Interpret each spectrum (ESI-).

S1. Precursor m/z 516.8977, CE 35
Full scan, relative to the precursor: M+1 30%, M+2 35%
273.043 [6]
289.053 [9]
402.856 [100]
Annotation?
Reads as inorganic or metal-containing ion. This scan alone may not settle the call. (p = 0.78). Elutes at 9.9 min.

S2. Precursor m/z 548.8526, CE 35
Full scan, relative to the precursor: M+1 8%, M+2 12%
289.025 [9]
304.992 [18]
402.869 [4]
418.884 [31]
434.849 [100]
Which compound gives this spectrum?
Reads as inorganic or metal-containing ion. (p = 0.65). Elutes at 9.9 min.

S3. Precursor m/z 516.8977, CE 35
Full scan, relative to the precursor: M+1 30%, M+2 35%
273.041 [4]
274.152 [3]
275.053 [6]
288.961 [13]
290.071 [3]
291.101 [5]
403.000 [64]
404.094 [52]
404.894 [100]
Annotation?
Reads as inorganic or metal-containing ion. This scan alone may not settle the call. (p = 0.78). Elutes at 9.9 min.

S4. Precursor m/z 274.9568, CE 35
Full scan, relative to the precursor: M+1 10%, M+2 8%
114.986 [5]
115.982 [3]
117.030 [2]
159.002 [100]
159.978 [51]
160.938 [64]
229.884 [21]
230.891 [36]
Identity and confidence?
Reads as inorganic or metal-containing ion. (p = 0.65). Elutes at 10.0 min.

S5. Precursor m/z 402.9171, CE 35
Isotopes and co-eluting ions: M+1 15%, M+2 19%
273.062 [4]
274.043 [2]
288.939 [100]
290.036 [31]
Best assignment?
Reads as inorganic or metal-containing ion. This scan alone may not settle the call. (p = 0.78). Elutes at 10.0 min.

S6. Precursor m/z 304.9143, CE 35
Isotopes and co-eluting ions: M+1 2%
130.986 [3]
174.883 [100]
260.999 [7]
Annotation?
Reads as inorganic or metal-containing ion. (p = 0.65). Elutes at 10.0 min.

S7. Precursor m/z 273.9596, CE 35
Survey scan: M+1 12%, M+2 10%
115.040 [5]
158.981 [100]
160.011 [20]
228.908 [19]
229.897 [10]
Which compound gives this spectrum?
Reads as inorganic or metal-containing ion. (p = 0.65). Elutes at 10.0 min.

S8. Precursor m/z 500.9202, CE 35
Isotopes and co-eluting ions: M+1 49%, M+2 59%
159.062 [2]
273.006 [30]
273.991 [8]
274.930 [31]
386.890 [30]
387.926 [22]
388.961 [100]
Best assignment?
Reads as inorganic or metal-containing ion. (p = 0.65). Elutes at 10.0 min.

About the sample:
Listed for the study as a whole: Petroselinum crispum, blank sample
Instrument: LTQ-FT (Thermo Fisher Scientific)
Sample metadata: cultivar: Paramount; treatment: greenhouse grown, 34S labeled; tissue: shoot; organism: Petroselinum crispum
Data set: LC-MS analysis of parsley
